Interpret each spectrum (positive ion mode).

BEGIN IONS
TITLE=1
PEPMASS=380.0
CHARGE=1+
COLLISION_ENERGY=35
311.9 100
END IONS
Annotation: Likely inorganic or metal-containing ion. A better scan would help confirm this. (p = 0.78). Retention time: 1920 s.

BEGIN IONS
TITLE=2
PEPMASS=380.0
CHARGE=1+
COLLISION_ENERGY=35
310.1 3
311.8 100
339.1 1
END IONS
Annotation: Likely inorganic or metal-containing ion. A better scan would help confirm this. (p = 0.78). Retention time: 1921 s.

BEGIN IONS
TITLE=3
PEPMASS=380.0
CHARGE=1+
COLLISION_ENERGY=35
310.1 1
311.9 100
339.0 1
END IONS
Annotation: Likely inorganic or metal-containing ion. A better scan would help confirm this. (p = 0.78). Retention time: 1923 s.

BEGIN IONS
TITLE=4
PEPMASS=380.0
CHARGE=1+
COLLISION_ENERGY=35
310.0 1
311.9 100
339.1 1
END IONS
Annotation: Likely inorganic or metal-containing ion. A better scan would help confirm this. (p = 0.78). Retention time: 1924 s.

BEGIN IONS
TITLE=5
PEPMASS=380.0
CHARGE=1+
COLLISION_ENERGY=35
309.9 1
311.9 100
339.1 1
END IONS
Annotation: Likely inorganic or metal-containing ion. A better scan would help confirm this. (p = 0.78). Retention time: 1929 s.

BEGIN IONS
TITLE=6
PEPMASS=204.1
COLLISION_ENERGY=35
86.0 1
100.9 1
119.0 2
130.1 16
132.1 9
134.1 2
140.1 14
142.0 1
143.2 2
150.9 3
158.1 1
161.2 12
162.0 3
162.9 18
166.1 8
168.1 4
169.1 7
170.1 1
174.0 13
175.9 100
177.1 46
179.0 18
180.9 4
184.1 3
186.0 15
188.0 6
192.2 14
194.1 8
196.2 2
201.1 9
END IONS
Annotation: Ion formula probably C8H14NOS2+. Another ion of the same compound would help confirm this. Retention time: 1933 s.

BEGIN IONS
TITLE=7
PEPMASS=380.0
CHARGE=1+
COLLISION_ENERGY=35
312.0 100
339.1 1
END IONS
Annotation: Likely inorganic or metal-containing ion. A better scan would help confirm this. (p = 0.78). Retention time: 1943 s.

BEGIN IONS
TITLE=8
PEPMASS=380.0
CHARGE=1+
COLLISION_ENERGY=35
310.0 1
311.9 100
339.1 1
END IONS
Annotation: Likely inorganic or metal-containing ion. A better scan would help confirm this. (p = 0.78). Retention time: 1945 s.

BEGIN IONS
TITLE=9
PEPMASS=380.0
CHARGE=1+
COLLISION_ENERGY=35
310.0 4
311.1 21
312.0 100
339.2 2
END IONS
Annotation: Likely inorganic or metal-containing ion. A better scan would help confirm this. (p = 0.78). Retention time: 1946 s.

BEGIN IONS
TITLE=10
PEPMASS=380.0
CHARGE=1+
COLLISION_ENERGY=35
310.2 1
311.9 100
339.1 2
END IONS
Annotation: Likely inorganic or metal-containing ion. A better scan would help confirm this. (p = 0.78). Retention time: 1952 s.

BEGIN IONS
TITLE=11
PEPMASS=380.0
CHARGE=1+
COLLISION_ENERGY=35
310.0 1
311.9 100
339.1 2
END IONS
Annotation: Likely inorganic or metal-containing ion. A better scan would help confirm this. (p = 0.78). Retention time: 1955 s.

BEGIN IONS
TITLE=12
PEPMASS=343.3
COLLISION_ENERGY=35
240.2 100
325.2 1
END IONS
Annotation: Ion formula C19H39N2O3+; adduct and structure open. A better scan would help confirm this. Retention time: 1956 s.

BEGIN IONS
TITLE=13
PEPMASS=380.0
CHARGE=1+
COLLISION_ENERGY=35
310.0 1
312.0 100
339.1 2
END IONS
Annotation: Likely inorganic or metal-containing ion. A better scan would help confirm this. (p = 0.78). Retention time: 1957 s.

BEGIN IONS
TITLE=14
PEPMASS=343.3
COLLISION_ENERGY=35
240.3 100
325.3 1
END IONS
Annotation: Ion formula C19H39N2O3+; adduct and structure open. A better scan would help confirm this. Retention time: 1957 s.

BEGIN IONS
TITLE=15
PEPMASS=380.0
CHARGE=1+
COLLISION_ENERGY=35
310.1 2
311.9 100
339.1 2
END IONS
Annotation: Likely inorganic or metal-containing ion. A better scan would help confirm this. (p = 0.78). Retention time: 1959 s.

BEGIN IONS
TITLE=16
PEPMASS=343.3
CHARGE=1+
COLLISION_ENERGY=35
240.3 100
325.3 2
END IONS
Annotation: Ion formula C19H39N2O3+; adduct and structure open. A better scan would help confirm this. Retention time: 1959 s.

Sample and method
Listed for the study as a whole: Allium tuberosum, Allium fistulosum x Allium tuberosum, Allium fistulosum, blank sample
Instrument: LTQ-FT (Thermo Fisher Scientific)
This injection: tissue: leaf; cultivar: Kinumidori; organism: Allium tuberosum
Data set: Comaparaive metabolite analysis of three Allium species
